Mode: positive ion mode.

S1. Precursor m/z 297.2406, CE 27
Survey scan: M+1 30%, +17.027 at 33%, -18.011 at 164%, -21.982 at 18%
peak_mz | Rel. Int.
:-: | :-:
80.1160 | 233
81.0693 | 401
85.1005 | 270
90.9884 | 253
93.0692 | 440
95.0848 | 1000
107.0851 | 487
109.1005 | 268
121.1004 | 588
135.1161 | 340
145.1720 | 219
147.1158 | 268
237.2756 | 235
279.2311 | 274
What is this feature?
Tentative composition C18H33O3+. Confidence 0.75. Elutes at 22 s.
Peak formulas, by exact mass: 81.0693: C6H9+ | 85.1005: C6H13+ | 93.0692: C7H9+ | 95.0848: C7H11+ | 107.0851: C8H11+ | 109.1005: C8H13+ | 121.1004: C9H13+ | 135.1161: C10H15+ | 147.1158: C11H15+ | 279.2311: C18H31O2+

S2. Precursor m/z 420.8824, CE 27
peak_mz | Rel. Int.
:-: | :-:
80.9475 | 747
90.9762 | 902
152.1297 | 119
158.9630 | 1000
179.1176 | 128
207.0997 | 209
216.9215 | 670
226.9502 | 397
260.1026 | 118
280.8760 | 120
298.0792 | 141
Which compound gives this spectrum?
Likely inorganic or metal-containing ion. Confidence 0.80. Elutes at 22 s.

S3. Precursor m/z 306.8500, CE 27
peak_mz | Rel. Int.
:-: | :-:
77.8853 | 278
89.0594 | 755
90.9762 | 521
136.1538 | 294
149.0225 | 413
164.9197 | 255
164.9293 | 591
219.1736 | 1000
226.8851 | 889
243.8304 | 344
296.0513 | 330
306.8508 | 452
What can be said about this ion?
Likely inorganic or metal-containing ion. A better scan would help confirm this. Confidence 0.78. The spectrum may be mixed. Elutes at 22 s.

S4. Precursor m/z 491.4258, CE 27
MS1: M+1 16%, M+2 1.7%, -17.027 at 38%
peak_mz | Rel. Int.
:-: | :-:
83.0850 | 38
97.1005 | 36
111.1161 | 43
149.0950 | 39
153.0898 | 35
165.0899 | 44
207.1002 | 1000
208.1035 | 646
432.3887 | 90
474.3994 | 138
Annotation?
[M+NH4]+ of C31H52O3; a weak lead is alpha-TOCHOPHERYL ACETATE, CC(=O)Oc1c(C)c(C)c2c(c1C)CCC(C)(CCCC(C)CCCC(C)CCCC(C)C)O2 or something close to it. Class: Prenol lipids. What was isolated is the M+1 isotope of that ion. Confidence 0.56. Elutes at 23 s.

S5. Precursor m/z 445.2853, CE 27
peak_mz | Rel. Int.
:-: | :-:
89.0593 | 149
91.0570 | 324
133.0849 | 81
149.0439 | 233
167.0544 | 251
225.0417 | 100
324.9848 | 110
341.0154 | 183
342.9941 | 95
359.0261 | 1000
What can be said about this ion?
Likely siloxane background ion. Confidence 0.95. The spectrum may be mixed. Elutes at 23 s.

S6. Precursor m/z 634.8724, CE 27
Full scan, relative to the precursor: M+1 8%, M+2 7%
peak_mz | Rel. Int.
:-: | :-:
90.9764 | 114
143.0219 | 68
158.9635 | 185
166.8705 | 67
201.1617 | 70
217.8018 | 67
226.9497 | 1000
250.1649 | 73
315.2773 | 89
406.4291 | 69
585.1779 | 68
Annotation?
Likely inorganic or metal-containing ion. Confidence 0.80. Elutes at 23 s.

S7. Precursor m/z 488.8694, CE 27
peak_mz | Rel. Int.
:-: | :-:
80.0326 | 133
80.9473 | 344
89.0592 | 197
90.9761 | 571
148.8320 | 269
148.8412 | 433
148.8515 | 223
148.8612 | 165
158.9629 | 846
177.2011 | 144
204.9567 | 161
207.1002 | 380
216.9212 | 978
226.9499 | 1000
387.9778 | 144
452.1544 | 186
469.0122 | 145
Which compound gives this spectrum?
Likely inorganic or metal-containing ion. Confidence 0.80. The spectrum may be mixed. Elutes at 23 s.

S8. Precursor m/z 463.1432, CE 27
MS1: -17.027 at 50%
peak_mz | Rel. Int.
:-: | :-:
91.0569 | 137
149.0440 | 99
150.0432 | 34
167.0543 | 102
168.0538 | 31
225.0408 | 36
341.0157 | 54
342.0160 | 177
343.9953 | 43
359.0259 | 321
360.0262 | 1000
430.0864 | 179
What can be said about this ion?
Likely siloxane background ion. A better scan would help confirm this. Confidence 0.93. Elutes at 24 s.

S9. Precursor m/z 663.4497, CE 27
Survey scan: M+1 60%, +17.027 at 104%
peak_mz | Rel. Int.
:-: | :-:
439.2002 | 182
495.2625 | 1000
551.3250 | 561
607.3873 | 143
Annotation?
[M+H]+ of C42H63O4P; probably Tris(2,4-di-tert-butylphenyl)phosphate, CC(C)(C)c1ccc(OP(=O)(Oc2ccc(C(C)(C)C)cc2C(C)(C)C)Oc2ccc(C(C)(C)C)cc2C(C)(C)C)c(C(C)(C)C)c1 or a near isomer. Class: Organic phosphoric acids and derivatives. Confidence 0.75. Elutes at 25 s.
Peak formulas, by exact mass: 439.2002: C26H32O4P+ | 495.2625: C30H40O4P+ | 551.3250: C34H48O4P+ | 607.3873: C38H56O4P+
Possible structures for C42H63O4P [M+H]+ (probability): Tris(2,4-di-tert-butylphenyl)phosphate, CC(C)(C)c1ccc(OP(=O)(Oc2ccc(C(C)(C)C)cc2C(C)(C)C)Oc2ccc(C(C)(C)C)cc2C(C)(C)C)c(C(C)(C)C)c1, p=0.40 | tris(3,5-ditert-butylphenyl) phosphate, CC(C)(C)c1cc(OP(=O)(Oc2cc(C(C)(C)C)cc(C(C)(C)C)c2)Oc2cc(C(C)(C)C)cc(C(C)(C)C)c2)cc(C(C)(C)C)c1, p=0.04 | not listed, p=0.56

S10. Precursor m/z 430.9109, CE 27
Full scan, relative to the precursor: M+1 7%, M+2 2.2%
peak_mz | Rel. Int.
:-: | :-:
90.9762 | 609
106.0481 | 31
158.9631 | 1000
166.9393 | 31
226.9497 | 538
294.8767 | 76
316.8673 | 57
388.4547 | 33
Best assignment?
Likely inorganic or metal-containing ion. Confidence 0.80. Elutes at 25 s.

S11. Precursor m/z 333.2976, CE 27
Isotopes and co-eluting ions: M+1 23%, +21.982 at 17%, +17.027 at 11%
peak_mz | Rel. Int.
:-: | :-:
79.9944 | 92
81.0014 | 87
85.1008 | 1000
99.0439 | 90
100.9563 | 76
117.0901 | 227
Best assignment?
Likely formula C19H40O4 ([M+H]+, ion C19H41O4+). A better scan would help confirm this. Confidence 0.72. Elutes at 25 s.
Peak formulas, by exact mass: 85.1008: C6H13+ | 99.0439: C5H7O2+ | 117.0901: C6H13O2+

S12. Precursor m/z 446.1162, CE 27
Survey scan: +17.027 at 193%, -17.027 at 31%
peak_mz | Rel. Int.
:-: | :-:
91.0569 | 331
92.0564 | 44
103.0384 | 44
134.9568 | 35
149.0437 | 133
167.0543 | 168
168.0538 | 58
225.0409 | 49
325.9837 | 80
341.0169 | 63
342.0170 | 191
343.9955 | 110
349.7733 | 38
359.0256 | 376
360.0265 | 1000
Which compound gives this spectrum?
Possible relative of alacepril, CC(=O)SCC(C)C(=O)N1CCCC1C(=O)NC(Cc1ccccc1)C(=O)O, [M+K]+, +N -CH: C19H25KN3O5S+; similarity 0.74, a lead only. Elutes at 25 s.

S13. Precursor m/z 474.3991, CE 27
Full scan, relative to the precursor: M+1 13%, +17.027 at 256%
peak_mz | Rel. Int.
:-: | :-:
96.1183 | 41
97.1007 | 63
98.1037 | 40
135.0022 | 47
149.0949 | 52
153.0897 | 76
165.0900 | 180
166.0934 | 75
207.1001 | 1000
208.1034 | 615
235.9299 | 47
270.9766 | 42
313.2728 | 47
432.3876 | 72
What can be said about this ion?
[M+H]+ of C31H52O3; a weak lead is alpha-TOCHOPHERYL ACETATE, CC(=O)Oc1c(C)c(C)c2c(c1C)CCC(C)(CCCC(C)CCCC(C)CCCC(C)C)O2 or something close to it. What was isolated is the M+1 isotope of that ion. Confidence 0.57. Elutes at 25 s.

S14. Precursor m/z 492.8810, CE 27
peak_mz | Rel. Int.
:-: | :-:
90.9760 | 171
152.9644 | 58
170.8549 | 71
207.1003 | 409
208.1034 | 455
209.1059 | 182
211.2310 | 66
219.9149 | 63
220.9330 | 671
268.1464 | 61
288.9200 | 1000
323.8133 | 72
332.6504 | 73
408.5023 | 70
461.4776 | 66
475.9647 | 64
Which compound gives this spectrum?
Likely inorganic or metal-containing ion. A better scan would help confirm this. Confidence 0.78. The spectrum may be mixed. Elutes at 26 s.

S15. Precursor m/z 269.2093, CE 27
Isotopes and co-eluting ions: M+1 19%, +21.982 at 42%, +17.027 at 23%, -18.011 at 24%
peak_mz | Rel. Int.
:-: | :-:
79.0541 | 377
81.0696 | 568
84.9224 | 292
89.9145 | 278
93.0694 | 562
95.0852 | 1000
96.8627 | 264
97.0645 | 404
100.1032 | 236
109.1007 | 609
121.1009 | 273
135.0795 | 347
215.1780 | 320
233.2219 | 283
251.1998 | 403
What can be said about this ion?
Tentative composition C16H29O3+. Confidence 0.56. Elutes at 26 s.
Peak formulas, by exact mass: 79.0541: C6H7+ | 81.0696: C6H9+ | 93.0694: C7H9+ | 95.0852: C7H11+ | 97.0645: C6H9O+ | 109.1007: C8H13+ | 121.1009: C9H13+ | 135.0795: C9H11O+ | 215.1780: C16H23+ | 251.1998: C16H27O2+

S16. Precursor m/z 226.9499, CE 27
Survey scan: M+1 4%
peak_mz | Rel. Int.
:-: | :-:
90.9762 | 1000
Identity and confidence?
Likely salt cluster ion: C3HO4F3Na3+. Confidence 0.97. Elutes at 27 s.

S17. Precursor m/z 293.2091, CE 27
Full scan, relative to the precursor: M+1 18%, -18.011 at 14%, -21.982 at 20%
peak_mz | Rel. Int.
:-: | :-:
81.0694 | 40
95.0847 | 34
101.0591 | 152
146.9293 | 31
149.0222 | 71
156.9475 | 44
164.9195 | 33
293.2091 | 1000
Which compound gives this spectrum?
Tentative composition C18H29O3+. A better scan would help confirm this. Confidence 0.72. Elutes at 27 s.
Peak formulas, by exact mass: 81.0694: C6H9+ | 95.0847: C7H11+ | 101.0591: C5H9O2+ | 293.2091: C18H29O3+ (precursor)

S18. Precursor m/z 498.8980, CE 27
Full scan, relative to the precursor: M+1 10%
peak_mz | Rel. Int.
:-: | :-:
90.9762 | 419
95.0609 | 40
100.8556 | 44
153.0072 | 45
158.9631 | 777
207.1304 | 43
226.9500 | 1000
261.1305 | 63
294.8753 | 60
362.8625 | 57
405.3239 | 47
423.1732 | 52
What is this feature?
Likely salt cluster ion: C7H3O10F6Na6+. Confidence 0.96. Elutes at 27 s.

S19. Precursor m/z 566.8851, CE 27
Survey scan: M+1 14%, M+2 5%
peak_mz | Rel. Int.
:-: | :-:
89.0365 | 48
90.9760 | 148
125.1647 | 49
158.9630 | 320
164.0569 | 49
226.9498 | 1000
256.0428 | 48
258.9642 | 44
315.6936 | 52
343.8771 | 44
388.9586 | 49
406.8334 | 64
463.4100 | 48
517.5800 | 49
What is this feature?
Likely inorganic or metal-containing ion. Confidence 0.80. Elutes at 27 s.

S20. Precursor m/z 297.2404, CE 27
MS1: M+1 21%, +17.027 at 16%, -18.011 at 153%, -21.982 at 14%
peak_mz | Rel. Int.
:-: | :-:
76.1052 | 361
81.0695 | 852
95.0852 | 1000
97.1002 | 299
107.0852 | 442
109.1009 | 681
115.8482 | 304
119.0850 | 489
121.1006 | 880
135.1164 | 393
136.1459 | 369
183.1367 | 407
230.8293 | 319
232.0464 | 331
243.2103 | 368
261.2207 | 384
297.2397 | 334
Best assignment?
Tentative composition C18H33O3+. Confidence 0.56. Elutes at 27 s.
Peak formulas, by exact mass: 81.0695: C6H9+ | 95.0852: C7H11+ | 97.1002: C7H13+ | 107.0852: C8H11+ | 109.1009: C8H13+ | 119.0850: C9H11+ | 121.1006: C9H13+ | 135.1164: C10H15+ | 183.1367: C11H19O2+ | 243.2103: C18H27+ | 261.2207: C18H29O+ | 297.2397: C18H33O3+ (precursor)

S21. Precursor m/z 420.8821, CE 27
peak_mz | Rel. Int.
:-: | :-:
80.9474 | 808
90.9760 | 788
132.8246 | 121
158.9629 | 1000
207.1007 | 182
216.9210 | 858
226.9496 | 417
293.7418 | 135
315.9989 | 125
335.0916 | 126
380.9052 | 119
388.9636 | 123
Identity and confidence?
Likely inorganic or metal-containing ion. Confidence 0.80. Elutes at 28 s.

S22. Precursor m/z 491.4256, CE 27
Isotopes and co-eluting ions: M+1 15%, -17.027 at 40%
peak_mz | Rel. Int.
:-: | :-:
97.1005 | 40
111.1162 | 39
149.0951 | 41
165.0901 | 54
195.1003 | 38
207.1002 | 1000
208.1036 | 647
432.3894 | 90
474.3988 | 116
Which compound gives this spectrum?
[M+NH4]+ of C31H52O3; a weak lead is alpha-TOCHOPHERYL ACETATE, CC(=O)Oc1c(C)c(C)c2c(c1C)CCC(C)(CCCC(C)CCCC(C)CCCC(C)C)O2 or something close to it. Class: Prenol lipids. What was isolated is the M+1 isotope of that ion. Confidence 0.55. Elutes at 29 s.

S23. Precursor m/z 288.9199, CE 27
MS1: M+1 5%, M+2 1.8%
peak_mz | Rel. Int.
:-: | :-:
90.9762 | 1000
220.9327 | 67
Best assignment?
Likely inorganic or metal-containing ion. Confidence 0.65. Elutes at 29 s.

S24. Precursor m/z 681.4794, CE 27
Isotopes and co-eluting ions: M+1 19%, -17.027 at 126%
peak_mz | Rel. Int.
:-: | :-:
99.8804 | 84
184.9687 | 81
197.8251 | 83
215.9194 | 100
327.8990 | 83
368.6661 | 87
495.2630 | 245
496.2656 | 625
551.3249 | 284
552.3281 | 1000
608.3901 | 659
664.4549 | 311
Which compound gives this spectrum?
Tentative composition C42H67NO4P+. What was isolated is the M+1 isotope of that ion. Elutes at 29 s.

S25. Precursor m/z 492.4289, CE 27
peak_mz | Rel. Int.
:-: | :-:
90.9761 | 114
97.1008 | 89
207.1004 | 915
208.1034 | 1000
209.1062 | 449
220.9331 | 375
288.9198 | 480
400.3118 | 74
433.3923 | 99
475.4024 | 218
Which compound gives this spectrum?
By mass alone: 97.1008 C7H13+. The spectrum may be mixed. Elutes at 30 s.

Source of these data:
Organism: Helicoverpa armigera
Mass spectrometer: Thermo Fusion Tribrid Orbitrap
Time: mid response (12-24 h)
Treatment: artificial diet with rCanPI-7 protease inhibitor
Medium: artificial diet
Material: whole larvae
Method: positive mode
Run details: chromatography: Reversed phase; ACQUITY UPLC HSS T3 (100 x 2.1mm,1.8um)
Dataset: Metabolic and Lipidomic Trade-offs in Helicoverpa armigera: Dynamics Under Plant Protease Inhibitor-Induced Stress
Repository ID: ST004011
